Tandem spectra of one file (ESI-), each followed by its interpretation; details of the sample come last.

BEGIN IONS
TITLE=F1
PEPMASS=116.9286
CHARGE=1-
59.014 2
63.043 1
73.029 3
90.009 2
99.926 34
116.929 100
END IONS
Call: Unassigned. RT = 18.0 min CE 77.

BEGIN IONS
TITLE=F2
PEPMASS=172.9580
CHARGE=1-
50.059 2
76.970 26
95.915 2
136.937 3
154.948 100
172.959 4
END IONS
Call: Tentative composition C2H5O5S2-. This scan alone may not settle the call. Estimated probability 0.70. RT = 17.9 min CE 77.
Peak assignments: m/z 172.959 precursor; m/z 154.948 C2H3O4S2-; m/z 76.970 CHO2S-

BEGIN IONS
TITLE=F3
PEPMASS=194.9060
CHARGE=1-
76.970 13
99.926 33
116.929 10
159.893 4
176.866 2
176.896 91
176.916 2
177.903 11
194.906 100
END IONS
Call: Reads as inorganic or metal-containing ion. Estimated probability 0.80. RT = 17.9 min CE 77.

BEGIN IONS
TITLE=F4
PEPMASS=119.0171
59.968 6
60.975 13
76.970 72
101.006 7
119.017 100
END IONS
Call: Tentative composition C4H7O2S-. Likely class: Sulfonyls. Estimated probability 0.51. RT = 18.0 min CE 77.
Peak assignments: m/z 119.017 precursor; m/z 101.006 C4H5OS-; m/z 76.970 CHO2S-; m/z 60.975 CHOS-

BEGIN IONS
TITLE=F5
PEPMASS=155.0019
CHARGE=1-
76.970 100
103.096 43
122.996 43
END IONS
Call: Tentative composition C3H7O5S-. Estimated probability 0.83. RT = 18.0 min CE 77.
Candidates for C3H8O5S [M-H]-, with the chance of each: 14% methyl 2,2-dihydroxyethanesulfonate, COS(=O)(=O)CC(O)O; 4% 2-hydroxypropan-2-yl hydrogen sulfate, CC(C)(O)OS(=O)(=O)O; 82% something else
Peak assignments: m/z 76.970 CHO2S-

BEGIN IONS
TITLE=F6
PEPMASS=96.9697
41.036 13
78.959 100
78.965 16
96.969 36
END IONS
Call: Tentative composition CH2ClO3-. Estimated probability 0.62. RT = 17.9 min CE 77.
Peak assignments: m/z 96.969 precursor; m/z 78.959 CClO2-

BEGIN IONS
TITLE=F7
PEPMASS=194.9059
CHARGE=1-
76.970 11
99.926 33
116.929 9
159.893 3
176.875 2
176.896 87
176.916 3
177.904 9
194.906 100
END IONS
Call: Reads as inorganic or metal-containing ion. Estimated probability 0.80. RT = 18.1 min CE 77.

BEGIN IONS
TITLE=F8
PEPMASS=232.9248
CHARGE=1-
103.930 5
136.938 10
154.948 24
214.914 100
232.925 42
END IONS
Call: Reads as inorganic or metal-containing ion. Estimated probability 0.80. RT = 17.9 min CE 77.

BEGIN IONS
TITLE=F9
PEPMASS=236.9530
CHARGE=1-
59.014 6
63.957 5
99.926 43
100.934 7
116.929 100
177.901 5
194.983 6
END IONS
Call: Reads as inorganic or metal-containing ion. This scan alone may not settle the call. Estimated probability 0.78. RT = 18.0 min CE 77.

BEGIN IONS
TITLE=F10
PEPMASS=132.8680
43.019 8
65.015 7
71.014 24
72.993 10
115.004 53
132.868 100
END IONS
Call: Unknown. The spectrum may be mixed. RT = 18.0 min CE 77.

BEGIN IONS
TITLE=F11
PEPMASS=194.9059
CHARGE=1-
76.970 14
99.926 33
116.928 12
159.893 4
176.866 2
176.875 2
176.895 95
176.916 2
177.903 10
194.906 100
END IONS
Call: Reads as inorganic or metal-containing ion. Estimated probability 0.80. RT = 18.0 min CE 77.

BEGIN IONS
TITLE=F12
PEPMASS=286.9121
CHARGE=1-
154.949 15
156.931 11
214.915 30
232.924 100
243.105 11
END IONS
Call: Reads as inorganic or metal-containing ion. This scan alone may not settle the call. Estimated probability 0.78. RT = 17.9 min CE 77.

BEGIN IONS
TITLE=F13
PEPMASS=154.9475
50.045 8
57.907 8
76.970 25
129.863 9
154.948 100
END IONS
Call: Tentative composition C2H3O4S2-. This scan alone may not settle the call. The spectrum may be mixed. RT = 17.9 min CE 77.

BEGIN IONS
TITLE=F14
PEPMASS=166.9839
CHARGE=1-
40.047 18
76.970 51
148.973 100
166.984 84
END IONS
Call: Tentative composition C4H7O3S2-. This scan alone may not settle the call. Estimated probability 0.76. RT = 18.0 min CE 77.
Peak assignments: m/z 166.984 precursor; m/z 148.973 C4H5O2S2-; m/z 76.970 CHO2S-

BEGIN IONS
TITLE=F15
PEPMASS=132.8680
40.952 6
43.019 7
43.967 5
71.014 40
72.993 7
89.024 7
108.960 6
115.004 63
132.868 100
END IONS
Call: No annotation. The spectrum may be mixed. RT = 18.0 min CE 77.

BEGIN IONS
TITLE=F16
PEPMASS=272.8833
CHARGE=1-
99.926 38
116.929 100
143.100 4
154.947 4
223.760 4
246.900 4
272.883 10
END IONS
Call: Reads as inorganic or metal-containing ion. Estimated probability 0.65. RT = 18.0 min CE 77.

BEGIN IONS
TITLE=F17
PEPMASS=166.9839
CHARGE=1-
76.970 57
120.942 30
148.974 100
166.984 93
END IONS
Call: Reads as inorganic or metal-containing ion. Estimated probability 0.80. RT = 18.0 min CE 77.

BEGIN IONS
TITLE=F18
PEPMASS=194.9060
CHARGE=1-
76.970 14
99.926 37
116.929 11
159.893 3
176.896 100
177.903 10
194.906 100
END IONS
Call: Reads as inorganic or metal-containing ion. Estimated probability 0.80. RT = 18.0 min CE 77.

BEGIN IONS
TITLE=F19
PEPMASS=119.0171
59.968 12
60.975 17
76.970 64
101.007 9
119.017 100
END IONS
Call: Tentative composition C4H7O2S-. Likely class: Sulfonyls. Estimated probability 0.51. RT = 17.9 min CE 77.
Peak assignments: m/z 119.017 precursor; m/z 101.007 C4H5OS-; m/z 76.970 CHO2S-; m/z 60.975 CHOS-

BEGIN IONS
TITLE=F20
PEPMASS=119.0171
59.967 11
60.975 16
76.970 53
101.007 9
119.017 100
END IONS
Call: Tentative composition C4H7O2S-. Likely class: Sulfonyls. Estimated probability 0.51. RT = 18.0 min CE 77.
Peak assignments: m/z 119.017 precursor; m/z 101.007 C4H5OS-; m/z 76.970 CHO2S-; m/z 60.975 CHOS-

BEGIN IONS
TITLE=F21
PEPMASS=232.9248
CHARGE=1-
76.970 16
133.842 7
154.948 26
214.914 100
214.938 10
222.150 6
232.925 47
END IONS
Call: Reads as inorganic or metal-containing ion. Estimated probability 0.80. RT = 18.0 min CE 77.

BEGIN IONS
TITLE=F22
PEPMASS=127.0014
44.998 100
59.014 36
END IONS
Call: Likely salt cluster ion: C3H4O4Na-. Estimated probability 0.97. RT = 18.0 min CE 77.

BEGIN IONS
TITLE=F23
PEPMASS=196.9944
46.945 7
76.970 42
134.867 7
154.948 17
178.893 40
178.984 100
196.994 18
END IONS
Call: Reads as inorganic or metal-containing ion. Estimated probability 0.80. RT = 18.0 min CE 77.

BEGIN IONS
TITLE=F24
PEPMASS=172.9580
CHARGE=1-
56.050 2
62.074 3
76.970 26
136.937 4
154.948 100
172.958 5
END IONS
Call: Tentative composition C2H5O5S2-. This scan alone may not settle the call. Estimated probability 0.70. RT = 18.0 min CE 77.
Peak assignments: m/z 172.958 precursor; m/z 154.948 C2H3O4S2-; m/z 76.970 CHO2S-

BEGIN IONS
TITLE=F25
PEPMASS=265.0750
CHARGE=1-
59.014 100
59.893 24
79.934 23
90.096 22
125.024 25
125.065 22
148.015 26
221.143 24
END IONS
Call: Composition C10H17O6S-; not identified further. This scan alone may not settle the call. RT = 18.0 min CE 77.

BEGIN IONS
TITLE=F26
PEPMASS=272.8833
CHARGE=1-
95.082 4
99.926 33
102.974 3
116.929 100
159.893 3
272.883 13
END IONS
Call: Reads as inorganic or metal-containing ion. This scan alone may not settle the call. Estimated probability 0.78. RT = 17.9 min CE 77.

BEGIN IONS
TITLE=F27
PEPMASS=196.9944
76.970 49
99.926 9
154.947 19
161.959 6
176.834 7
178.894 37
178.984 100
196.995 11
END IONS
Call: Reads as inorganic or metal-containing ion. Estimated probability 0.80. RT = 18.0 min CE 77.

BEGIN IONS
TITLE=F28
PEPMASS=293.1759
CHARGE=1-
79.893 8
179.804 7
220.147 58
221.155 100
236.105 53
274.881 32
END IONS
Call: Candidate ion formulas, none certain: C17H25O4-, score 0.88. RT = 18.0 min CE 77.

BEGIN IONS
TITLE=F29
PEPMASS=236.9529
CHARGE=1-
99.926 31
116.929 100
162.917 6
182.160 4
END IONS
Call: Reads as metal adduct ion. Estimated probability 0.53. RT = 17.9 min CE 77.

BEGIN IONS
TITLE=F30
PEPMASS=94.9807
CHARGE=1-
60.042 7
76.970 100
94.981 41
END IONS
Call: Tentative composition CH3O3S-. Estimated probability 0.81. RT = 18.0 min CE 77.
Peak assignments: m/z 94.981 precursor; m/z 76.970 CHO2S-

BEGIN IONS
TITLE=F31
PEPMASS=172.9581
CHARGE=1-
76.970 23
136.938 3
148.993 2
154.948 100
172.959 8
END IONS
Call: Tentative composition C2H5O5S2-. This scan alone may not settle the call. Estimated probability 0.70. RT = 18.0 min CE 77.
Peak assignments: m/z 172.959 precursor; m/z 154.948 C2H3O4S2-; m/z 76.970 CHO2S-

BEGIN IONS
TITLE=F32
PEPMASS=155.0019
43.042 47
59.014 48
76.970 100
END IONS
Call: Tentative composition C3H7O5S-. Estimated probability 0.89. RT = 17.9 min CE 77.
Candidates for C3H8O5S [M-H]-, with the chance of each: 14% methyl 2,2-dihydroxyethanesulfonate, COS(=O)(=O)CC(O)O; 86% something else
Peak assignments: m/z 76.970 CHO2S-; m/z 59.014 C2H3O2-

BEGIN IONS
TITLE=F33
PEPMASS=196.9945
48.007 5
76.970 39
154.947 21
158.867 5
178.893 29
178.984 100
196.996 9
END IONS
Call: Reads as inorganic or metal-containing ion. Estimated probability 0.80. RT = 17.9 min CE 77.

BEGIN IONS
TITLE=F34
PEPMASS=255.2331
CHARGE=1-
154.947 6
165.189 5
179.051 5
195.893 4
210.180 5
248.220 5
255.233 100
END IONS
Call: Tentative composition C16H31O2-. RT = 18.0 min CE 77.

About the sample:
Sample origin: Escherichia coli
Mass spectrometer: Thermo Orbitrap Exploris 240
This injection: treatment: untreated growth control; time: 4 h; strain: clinical isolate; material: bacterial cell pellet
Data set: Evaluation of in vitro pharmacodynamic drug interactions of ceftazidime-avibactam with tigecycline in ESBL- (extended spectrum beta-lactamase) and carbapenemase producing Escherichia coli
